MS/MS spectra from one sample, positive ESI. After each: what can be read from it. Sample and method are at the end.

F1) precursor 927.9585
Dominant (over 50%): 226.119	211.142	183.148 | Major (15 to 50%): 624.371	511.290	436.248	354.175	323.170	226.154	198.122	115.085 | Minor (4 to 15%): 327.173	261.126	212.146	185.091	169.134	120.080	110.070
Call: Fragments with one fitting formula: 169.134 C9H17N2O+, 120.080 C8H10N+, 110.070 C5H8N3+. tR 5.1 min.

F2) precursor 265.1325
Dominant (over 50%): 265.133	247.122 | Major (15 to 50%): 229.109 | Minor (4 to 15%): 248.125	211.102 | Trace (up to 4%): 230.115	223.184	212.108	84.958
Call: Best ion formula, uncertain: C17H17N2O+. This scan alone may not settle the call. tR 6.1 min.
Peak assignments: m/z 247.122 C17H15N2+ | m/z 265.133 C17H17N2O+ (precursor)

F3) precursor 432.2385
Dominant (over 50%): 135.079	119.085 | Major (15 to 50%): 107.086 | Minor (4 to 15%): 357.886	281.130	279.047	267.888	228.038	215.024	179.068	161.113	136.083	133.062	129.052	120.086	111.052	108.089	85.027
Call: Best ion formula, uncertain: C24H34NO6+. tR 5.8 min.
Peak assignments: m/z 107.086 C8H11+ | m/z 119.085 C9H11+

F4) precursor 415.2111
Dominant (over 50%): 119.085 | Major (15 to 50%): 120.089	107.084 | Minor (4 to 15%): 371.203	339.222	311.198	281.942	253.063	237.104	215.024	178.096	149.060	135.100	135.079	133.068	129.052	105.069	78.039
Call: Ion C24H31O6+, likely [M+H]+ of C24H30O6; structure open. tR 5.8 min.
Peak assignments: m/z 105.069 C8H9+ | m/z 119.085 C9H11+ | m/z 149.060 C9H9O2+
Ranked candidates: Dimethyldibenzylidene sorbitol, Cc1ccc(C2OC3COC(c4ccc(C)c(C)c4)OC3C(C(O)CO)O2)cc1C as [M+H]+ 22% | Gelomulide O, CC(=O)OC1CC(OC(C)=O)C2(C)C(CCC34OC3C3=C(C)C(=O)OC3CC42)C1(C)C as [M+H-H2O]+ 7% | none of these 71%

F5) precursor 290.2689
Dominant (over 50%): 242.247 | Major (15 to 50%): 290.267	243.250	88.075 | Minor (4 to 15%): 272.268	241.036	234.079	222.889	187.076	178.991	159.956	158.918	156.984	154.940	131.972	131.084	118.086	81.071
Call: Best ion formula, uncertain: C16H36NO3+. This scan alone may not settle the call. tR 5.4 min.
Peak assignments: m/z 88.075 C4H10NO+ | m/z 118.086 C5H12NO2+ | m/z 242.247 C15H32NO+ | m/z 290.267 C16H36NO3+ (precursor)

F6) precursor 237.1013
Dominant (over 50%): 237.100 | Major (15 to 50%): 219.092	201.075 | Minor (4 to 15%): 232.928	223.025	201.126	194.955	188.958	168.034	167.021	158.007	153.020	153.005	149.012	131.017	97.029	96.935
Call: Losses from the precursor: H2O to 219.092. tR 5.2 min.

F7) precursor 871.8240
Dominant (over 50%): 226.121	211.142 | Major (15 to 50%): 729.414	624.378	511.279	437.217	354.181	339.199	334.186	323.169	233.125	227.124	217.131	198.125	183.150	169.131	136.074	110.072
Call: Unassigned. tR 5.1 min.

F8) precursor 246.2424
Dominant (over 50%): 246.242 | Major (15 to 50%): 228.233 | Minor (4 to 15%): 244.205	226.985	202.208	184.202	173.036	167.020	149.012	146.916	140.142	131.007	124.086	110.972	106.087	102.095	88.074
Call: The ion is C14H32NO2+. tR 4.6 min.

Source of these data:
Source: Homo sapiens
Acquired on: maXis
Study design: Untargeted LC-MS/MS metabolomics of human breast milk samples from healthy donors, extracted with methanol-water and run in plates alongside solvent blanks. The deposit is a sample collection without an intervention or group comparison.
Extract: methanol-water (4:1)
Clinical group: healthy
Material: breast milk
Method: positive ESI, C18 RP-UPLC, maXis Impact, 10 uL injection
Tags: breast milk, GNPS, SEED CMI
